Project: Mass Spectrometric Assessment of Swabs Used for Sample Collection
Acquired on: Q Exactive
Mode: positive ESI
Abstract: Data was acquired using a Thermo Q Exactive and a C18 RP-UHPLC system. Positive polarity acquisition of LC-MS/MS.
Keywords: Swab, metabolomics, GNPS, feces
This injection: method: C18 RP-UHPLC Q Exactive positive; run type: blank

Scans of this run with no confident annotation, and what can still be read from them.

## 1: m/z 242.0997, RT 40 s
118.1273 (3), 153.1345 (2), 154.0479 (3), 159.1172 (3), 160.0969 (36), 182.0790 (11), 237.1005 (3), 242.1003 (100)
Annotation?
Tentative composition C9H17NNaO5+. Confidence 0.82.
Peak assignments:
154.0479 = C5H9NNaO3+ (loss of C4H8O2)
160.0969 = C7H14NO3+ (loss of C2H3NaO2)
182.0790 = C7H13NNaO3+ (loss of C2H4O2)
242.1003 = precursor

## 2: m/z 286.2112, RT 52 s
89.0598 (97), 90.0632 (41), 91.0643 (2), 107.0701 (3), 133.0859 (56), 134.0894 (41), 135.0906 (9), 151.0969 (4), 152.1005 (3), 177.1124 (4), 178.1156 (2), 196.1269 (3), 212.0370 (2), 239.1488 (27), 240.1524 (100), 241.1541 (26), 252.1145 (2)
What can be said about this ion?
Low-mass fragments fit 89.0598 C4H9O2+.

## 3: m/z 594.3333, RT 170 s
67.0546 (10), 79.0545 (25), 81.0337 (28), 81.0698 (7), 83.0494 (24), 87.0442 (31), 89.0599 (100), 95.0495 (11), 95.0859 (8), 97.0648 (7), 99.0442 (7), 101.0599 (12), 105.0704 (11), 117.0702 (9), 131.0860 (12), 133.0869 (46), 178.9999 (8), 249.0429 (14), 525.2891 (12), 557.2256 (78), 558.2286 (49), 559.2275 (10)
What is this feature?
Tentative composition C24H52NO15+. The call may need more than this one scan. Confidence 0.68.
Possible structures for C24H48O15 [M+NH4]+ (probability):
OCCOCCOCCOCCOCCOCCOCCOCCOCCOC1OC(CO)C(O)C(O)C1O (in silico): 0.13
something else: 0.87
Peak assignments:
67.0546 = C5H7+
79.0545 = C6H7+
81.0337 = C5H5O+
81.0698 = C6H9+
83.0494 = C5H7O+
87.0442 = C4H7O2+
89.0599 = C4H9O2+
95.0495 = C6H7O+
95.0859 = C7H11+
97.0648 = C6H9O+
99.0442 = C5H7O2+
101.0599 = C5H9O2+
105.0704 = C8H9+
117.0702 = C9H9+
131.0860 = C10H11+

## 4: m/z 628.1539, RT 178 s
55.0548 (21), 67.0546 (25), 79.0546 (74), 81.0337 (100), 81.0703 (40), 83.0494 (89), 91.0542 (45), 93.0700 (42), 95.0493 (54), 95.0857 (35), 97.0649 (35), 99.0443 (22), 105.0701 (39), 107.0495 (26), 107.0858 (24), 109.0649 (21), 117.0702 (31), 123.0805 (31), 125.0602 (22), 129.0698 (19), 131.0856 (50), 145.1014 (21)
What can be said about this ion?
Tentative formulas, best first: C19H34NO22+ (score 0.09, explains 100%); C23H34NO17S+ (score 0.09, explains 100%). Low-mass fragments fit 145.1014 C11H13+, 131.0856 C10H11+, 129.0698 C10H9+, 125.0602 C7H9O2+, 123.0805 C8H11O+, 117.0702 C9H9+, 109.0649 C7H9O+, 107.0858 C8H11+, 107.0495 C7H7O+, 105.0701 C8H9+, 99.0443 C5H7O2+, 97.0649 C6H9O+, 95.0857 C7H11+, 95.0493 C6H7O+, 93.0700 C7H9+, 91.0542 C7H7+, 83.0494 C5H7O+, 81.0703 C6H9+, 81.0337 C5H5O+, 79.0546 C6H7+, 67.0546 C5H7+, 55.0548 C4H7+.

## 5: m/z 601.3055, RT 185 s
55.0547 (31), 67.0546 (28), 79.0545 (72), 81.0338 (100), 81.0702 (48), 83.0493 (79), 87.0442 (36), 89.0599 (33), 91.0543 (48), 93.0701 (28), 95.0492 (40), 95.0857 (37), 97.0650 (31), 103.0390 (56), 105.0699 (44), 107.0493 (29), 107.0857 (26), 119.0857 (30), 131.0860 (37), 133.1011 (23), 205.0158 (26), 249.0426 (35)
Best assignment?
Low-mass fragments fit 131.0860 C10H11+, 119.0857 C9H11+, 107.0857 C8H11+, 107.0493 C7H7O+, 105.0699 C8H9+, 103.0390 C4H7O3+, 97.0650 C6H9O+, 95.0857 C7H11+, 95.0492 C6H7O+, 93.0701 C7H9+, 91.0543 C7H7+, 89.0599 C4H9O2+, 87.0442 C4H7O2+, 83.0493 C5H7O+, 81.0702 C6H9+, 81.0338 C5H5O+, 79.0545 C6H7+, 67.0546 C5H7+, 55.0547 C4H7+.

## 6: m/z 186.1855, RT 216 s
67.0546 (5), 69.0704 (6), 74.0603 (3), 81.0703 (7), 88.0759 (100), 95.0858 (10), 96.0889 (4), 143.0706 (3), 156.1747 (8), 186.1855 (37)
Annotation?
Ion C11H24NO+, likely [M+H]+ of C11H23NO; structure open. Confidence 0.83.
Peak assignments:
67.0546 = C5H7+
69.0704 = C5H9+
81.0703 = C6H9+
88.0759 = C4H10NO+ (loss of C7H14)
95.0858 = C7H11+ (loss of C4H13NO)
156.1747 = C10H22N+ (loss of CH2O)
186.1855 = precursor

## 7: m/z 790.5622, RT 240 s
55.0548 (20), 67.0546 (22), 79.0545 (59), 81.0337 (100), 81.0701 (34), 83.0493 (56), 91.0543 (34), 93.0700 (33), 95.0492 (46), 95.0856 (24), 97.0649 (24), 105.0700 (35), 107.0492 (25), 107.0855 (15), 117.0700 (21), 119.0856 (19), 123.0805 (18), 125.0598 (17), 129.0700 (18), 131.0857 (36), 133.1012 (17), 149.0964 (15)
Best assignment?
Low-mass fragments fit 149.0964 C10H13O+, 131.0857 C10H11+, 129.0700 C10H9+, 125.0598 C7H9O2+, 123.0805 C8H11O+, 119.0856 C9H11+, 117.0700 C9H9+, 107.0855 C8H11+, 107.0492 C7H7O+, 105.0700 C8H9+, 97.0649 C6H9O+, 95.0856 C7H11+, 95.0492 C6H7O+, 93.0700 C7H9+, 91.0543 C7H7+, 83.0493 C5H7O+, 81.0701 C6H9+, 81.0337 C5H5O+, 79.0545 C6H7+, 67.0546 C5H7+, 55.0548 C4H7+.

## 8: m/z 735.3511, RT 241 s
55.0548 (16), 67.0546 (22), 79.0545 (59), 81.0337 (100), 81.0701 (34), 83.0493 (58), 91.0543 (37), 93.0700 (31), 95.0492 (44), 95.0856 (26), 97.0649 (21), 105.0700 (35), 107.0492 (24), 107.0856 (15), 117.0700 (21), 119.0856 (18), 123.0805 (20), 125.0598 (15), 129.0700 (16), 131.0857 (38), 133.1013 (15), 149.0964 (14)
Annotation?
Tentative formulas, best first: C45H51O9+ (score 0.36, explains 100%). Low-mass fragments fit 149.0964 C10H13O+, 131.0857 C10H11+, 129.0700 C10H9+, 125.0598 C7H9O2+, 123.0805 C8H11O+, 119.0856 C9H11+, 117.0700 C9H9+, 107.0856 C8H11+, 107.0492 C7H7O+, 105.0700 C8H9+, 97.0649 C6H9O+, 95.0856 C7H11+, 95.0492 C6H7O+, 93.0700 C7H9+, 91.0543 C7H7+, 83.0493 C5H7O+, 81.0701 C6H9+, 81.0337 C5H5O+, 79.0545 C6H7+, 67.0546 C5H7+, 55.0548 C4H7+.

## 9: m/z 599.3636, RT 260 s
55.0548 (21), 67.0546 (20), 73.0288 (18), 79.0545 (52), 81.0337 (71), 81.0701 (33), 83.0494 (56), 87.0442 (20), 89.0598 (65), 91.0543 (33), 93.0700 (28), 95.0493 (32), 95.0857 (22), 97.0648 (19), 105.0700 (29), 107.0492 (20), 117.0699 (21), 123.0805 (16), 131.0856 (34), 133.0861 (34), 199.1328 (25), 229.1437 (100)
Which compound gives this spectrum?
Tentative composition C28H55O13+. Another ion of the same compound would help confirm this. Confidence 0.90.
Peak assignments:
55.0548 = C4H7+
67.0546 = C5H7+
73.0288 = C3H5O2+
79.0545 = C6H7+
81.0337 = C5H5O+
81.0701 = C6H9+
83.0494 = C5H7O+
87.0442 = C4H7O2+
89.0598 = C4H9O2+
91.0543 = C7H7+
93.0700 = C7H9+
95.0493 = C6H7O+
95.0857 = C7H11+
97.0648 = C6H9O+
105.0700 = C8H9+
107.0492 = C7H7O+
117.0699 = C9H9+
123.0805 = C8H11O+
131.0856 = C10H11+
199.1328 = C11H19O3+
229.1437 = C12H21O4+

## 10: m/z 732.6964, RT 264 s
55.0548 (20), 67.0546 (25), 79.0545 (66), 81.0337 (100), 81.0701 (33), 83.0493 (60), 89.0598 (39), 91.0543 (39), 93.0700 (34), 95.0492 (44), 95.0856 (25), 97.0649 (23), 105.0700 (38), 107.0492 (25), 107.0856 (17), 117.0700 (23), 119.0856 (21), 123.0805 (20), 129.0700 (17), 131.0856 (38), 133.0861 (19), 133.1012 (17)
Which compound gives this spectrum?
Low-mass fragments fit 131.0856 C10H11+, 129.0700 C10H9+, 123.0805 C8H11O+, 119.0856 C9H11+, 117.0700 C9H9+, 107.0856 C8H11+, 107.0492 C7H7O+, 105.0700 C8H9+, 97.0649 C6H9O+, 95.0856 C7H11+, 95.0492 C6H7O+, 93.0700 C7H9+, 91.0543 C7H7+, 89.0598 C4H9O2+, 83.0493 C5H7O+, 81.0701 C6H9+, 81.0337 C5H5O+, 79.0545 C6H7+, 67.0546 C5H7+, 55.0548 C4H7+.

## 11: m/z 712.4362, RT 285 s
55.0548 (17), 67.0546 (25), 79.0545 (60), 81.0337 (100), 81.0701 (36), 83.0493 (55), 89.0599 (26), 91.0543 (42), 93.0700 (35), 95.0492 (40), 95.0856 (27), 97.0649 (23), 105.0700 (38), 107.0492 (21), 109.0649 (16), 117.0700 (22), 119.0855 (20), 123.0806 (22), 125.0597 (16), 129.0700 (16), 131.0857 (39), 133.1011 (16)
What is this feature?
Low-mass fragments fit 131.0857 C10H11+, 129.0700 C10H9+, 125.0597 C7H9O2+, 123.0806 C8H11O+, 119.0855 C9H11+, 117.0700 C9H9+, 109.0649 C7H9O+, 107.0492 C7H7O+, 105.0700 C8H9+, 97.0649 C6H9O+, 95.0856 C7H11+, 95.0492 C6H7O+, 93.0700 C7H9+, 91.0543 C7H7+, 89.0599 C4H9O2+, 83.0493 C5H7O+, 81.0701 C6H9+, 81.0337 C5H5O+, 79.0545 C6H7+, 67.0546 C5H7+, 55.0548 C4H7+.

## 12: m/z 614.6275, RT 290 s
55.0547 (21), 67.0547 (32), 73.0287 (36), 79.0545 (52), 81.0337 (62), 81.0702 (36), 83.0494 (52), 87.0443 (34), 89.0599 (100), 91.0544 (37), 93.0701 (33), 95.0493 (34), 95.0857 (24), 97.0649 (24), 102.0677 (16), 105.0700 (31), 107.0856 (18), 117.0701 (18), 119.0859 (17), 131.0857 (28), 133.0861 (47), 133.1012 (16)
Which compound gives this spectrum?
Low-mass fragments fit 131.0857 C10H11+, 119.0859 C9H11+, 117.0701 C9H9+, 107.0856 C8H11+, 105.0700 C8H9+, 97.0649 C6H9O+, 95.0857 C7H11+, 95.0493 C6H7O+, 93.0701 C7H9+, 91.0544 C7H7+, 89.0599 C4H9O2+, 87.0443 C4H7O2+, 83.0494 C5H7O+, 81.0702 C6H9+, 81.0337 C5H5O+, 79.0545 C6H7+, 73.0287 C3H5O2+, 67.0547 C5H7+, 55.0547 C4H7+.

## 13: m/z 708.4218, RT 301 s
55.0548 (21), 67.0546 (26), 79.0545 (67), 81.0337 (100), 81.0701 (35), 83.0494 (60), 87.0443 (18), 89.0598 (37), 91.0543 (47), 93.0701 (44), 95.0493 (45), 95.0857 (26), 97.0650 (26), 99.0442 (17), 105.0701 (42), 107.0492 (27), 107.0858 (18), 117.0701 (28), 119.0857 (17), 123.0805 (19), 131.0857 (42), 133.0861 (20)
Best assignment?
Tentative formulas, best first: C38H63NO9P+ (score 0.22, explains 100%). Low-mass fragments fit 131.0857 C10H11+, 123.0805 C8H11O+, 119.0857 C9H11+, 117.0701 C9H9+, 107.0858 C8H11+, 107.0492 C7H7O+, 105.0701 C8H9+, 99.0442 C5H7O2+, 97.0650 C6H9O+, 95.0857 C7H11+, 95.0493 C6H7O+, 93.0701 C7H9+, 91.0543 C7H7+, 89.0598 C4H9O2+, 87.0443 C4H7O2+, 83.0494 C5H7O+, 81.0701 C6H9+, 81.0337 C5H5O+, 79.0545 C6H7+, 67.0546 C5H7+, 55.0548 C4H7+.

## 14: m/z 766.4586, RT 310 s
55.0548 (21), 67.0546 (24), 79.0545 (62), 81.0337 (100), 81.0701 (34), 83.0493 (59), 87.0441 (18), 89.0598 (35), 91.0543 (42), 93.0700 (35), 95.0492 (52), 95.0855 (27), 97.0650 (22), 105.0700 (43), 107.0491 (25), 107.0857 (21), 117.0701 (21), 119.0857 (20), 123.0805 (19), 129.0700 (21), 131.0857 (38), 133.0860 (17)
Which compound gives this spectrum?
Low-mass fragments fit 131.0857 C10H11+, 129.0700 C10H9+, 123.0805 C8H11O+, 119.0857 C9H11+, 117.0701 C9H9+, 107.0857 C8H11+, 107.0491 C7H7O+, 105.0700 C8H9+, 97.0650 C6H9O+, 95.0855 C7H11+, 95.0492 C6H7O+, 93.0700 C7H9+, 91.0543 C7H7+, 89.0598 C4H9O2+, 87.0441 C4H7O2+, 83.0493 C5H7O+, 81.0701 C6H9+, 81.0337 C5H5O+, 79.0545 C6H7+, 67.0546 C5H7+, 55.0548 C4H7+.

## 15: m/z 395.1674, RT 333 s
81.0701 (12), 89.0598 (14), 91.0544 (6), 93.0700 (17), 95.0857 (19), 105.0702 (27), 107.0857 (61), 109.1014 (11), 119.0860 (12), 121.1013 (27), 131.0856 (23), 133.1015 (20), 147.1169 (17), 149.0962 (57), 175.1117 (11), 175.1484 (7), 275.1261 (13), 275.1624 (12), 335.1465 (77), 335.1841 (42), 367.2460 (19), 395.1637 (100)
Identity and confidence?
Tentative formulas, best first: C18H28NaO8+ (score 0.25, explains 95%). Precursor loses C2H4O2 to 335.1465. Low-mass fragments fit 149.0962 C10H13O+, 147.1169 C11H15+, 131.0856 C10H11+, 121.1013 C9H13+, 119.0860 C9H11+, 109.1014 C8H13+, 107.0857 C8H11+, 105.0702 C8H9+, 95.0857 C7H11+, 93.0700 C7H9+, 91.0544 C7H7+, 89.0598 C4H9O2+, 81.0701 C6H9+.

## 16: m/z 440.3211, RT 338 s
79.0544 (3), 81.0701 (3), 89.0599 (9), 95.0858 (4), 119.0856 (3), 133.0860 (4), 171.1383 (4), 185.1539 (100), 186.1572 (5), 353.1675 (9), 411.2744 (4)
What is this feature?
Tentative formulas, best first: C21H46NO8+ (score 0.38, explains 83%). Low-mass fragments fit 89.0599 C4H9O2+.

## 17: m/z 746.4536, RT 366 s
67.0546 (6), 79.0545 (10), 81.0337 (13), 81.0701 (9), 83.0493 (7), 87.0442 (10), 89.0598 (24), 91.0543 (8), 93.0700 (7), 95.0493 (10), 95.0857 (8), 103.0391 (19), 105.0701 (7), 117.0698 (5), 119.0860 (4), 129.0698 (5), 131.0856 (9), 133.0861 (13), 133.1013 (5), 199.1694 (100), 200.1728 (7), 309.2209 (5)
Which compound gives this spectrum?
Tentative formulas, best first: C34H68NO16+ (score 0.40, explains 96%). Low-mass fragments fit 131.0856 C10H11+, 117.0698 C9H9+, 105.0701 C8H9+, 103.0391 C4H7O3+, 95.0857 C7H11+, 95.0493 C6H7O+, 93.0700 C7H9+, 91.0543 C7H7+, 89.0598 C4H9O2+, 87.0442 C4H7O2+, 83.0493 C5H7O+, 81.0701 C6H9+, 81.0337 C5H5O+, 79.0545 C6H7+, 67.0546 C5H7+.

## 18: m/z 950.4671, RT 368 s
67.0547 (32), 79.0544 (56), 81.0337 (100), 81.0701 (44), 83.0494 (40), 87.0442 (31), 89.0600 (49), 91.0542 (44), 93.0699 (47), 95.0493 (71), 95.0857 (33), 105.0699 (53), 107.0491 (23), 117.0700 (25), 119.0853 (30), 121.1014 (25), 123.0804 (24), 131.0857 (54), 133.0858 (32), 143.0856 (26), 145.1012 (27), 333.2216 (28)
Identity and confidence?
Low-mass fragments fit 145.1012 C11H13+, 143.0856 C11H11+, 131.0857 C10H11+, 121.1014 C9H13+, 119.0853 C9H11+, 117.0700 C9H9+, 107.0491 C7H7O+, 105.0699 C8H9+, 95.0857 C7H11+, 95.0493 C6H7O+, 93.0699 C7H9+, 91.0542 C7H7+, 89.0600 C4H9O2+, 87.0442 C4H7O2+, 83.0494 C5H7O+, 81.0701 C6H9+, 81.0337 C5H5O+, 79.0544 C6H7+, 67.0547 C5H7+.

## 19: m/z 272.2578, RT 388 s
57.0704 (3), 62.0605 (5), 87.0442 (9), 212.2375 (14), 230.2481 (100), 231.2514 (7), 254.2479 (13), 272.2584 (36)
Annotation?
[M+H]+ of C16H33NO2; a weak lead is N-dodecyl-N-(2-hydroxyethyl)acetamide, CCCCCCCCCCCCN(CCO)C(C)=O or something close to it. Confidence 0.69.
Possible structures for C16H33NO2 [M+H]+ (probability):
N-dodecyl-N-(2-hydroxyethyl)acetamide, CCCCCCCCCCCCN(CCO)C(C)=O: 0.69
something else: 0.31
Peak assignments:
62.0605 = C2H8NO+
87.0442 = C4H7O2+
212.2375 = C14H30N+ (loss of C2H4O2)
230.2481 = C14H32NO+ (loss of C2H2O)
254.2479 = C16H32NO+ (loss of H2O)
272.2584 = precursor

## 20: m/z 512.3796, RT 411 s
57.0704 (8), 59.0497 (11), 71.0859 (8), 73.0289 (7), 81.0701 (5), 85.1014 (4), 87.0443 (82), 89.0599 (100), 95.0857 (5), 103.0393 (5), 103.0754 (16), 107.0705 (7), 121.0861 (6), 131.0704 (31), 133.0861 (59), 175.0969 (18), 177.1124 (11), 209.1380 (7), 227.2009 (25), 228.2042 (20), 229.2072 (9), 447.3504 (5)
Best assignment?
Ion C25H54NO9+, likely [M+NH4]+ of C25H50O9; structure open. Confidence 0.88.
Possible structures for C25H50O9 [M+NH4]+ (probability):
CCCCCCCCCCCOCCOCCOCCOCCOCCOCCOCC(=O)O: 0.43
something else: 0.57
Peak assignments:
57.0704 = C4H9+
59.0497 = C3H7O+
71.0859 = C5H11+
73.0289 = C3H5O2+
81.0701 = C6H9+
85.1014 = C6H13+
87.0443 = C4H7O2+
89.0599 = C4H9O2+
95.0857 = C7H11+
103.0393 = C4H7O3+
103.0754 = C5H11O2+
107.0705 = C4H11O3+
121.0861 = C5H13O3+
131.0704 = C6H11O3+
175.0969 = C8H15O4+
209.1380 = C9H21O5+
227.2009 = C14H27O2+

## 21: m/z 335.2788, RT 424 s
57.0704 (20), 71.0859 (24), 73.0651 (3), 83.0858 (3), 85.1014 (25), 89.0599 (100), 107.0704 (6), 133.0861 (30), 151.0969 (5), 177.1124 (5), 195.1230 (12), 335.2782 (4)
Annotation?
[M+H]+ of C18H38O5; a weak lead is 2-[2-[2-(2-decoxyethoxy)ethoxy]ethoxy]ethanol, CCCCCCCCCCOCCOCCOCCOCCO or something close to it. Confidence 0.70.
Possible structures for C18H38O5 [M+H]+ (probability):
2-[2-[2-(2-decoxyethoxy)ethoxy]ethoxy]ethanol, CCCCCCCCCCOCCOCCOCCOCCO: 0.70
something else: 0.30
Peak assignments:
57.0704 = C4H9+
71.0859 = C5H11+
85.1014 = C6H13+
107.0704 = C4H11O3+
151.0969 = C6H15O4+
195.1230 = C8H19O5+
335.2782 = precursor

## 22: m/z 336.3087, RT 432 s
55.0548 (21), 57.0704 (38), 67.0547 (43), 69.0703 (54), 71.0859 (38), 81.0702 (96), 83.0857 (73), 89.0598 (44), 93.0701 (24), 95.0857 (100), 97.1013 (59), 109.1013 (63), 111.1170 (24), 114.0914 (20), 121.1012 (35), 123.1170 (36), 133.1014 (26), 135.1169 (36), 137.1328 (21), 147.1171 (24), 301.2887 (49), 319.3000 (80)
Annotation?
Tentative composition C18H42NO4+. Confidence 0.77.
Peak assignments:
55.0548 = C4H7+
57.0704 = C4H9+
67.0547 = C5H7+
69.0703 = C5H9+
71.0859 = C5H11+
81.0702 = C6H9+
83.0857 = C6H11+
93.0701 = C7H9+
95.0857 = C7H11+
97.1013 = C7H13+
109.1013 = C8H13+
111.1170 = C8H15+
121.1012 = C9H13+
123.1170 = C9H15+
135.1169 = C10H15+
137.1328 = C10H17+
147.1171 = C11H15+
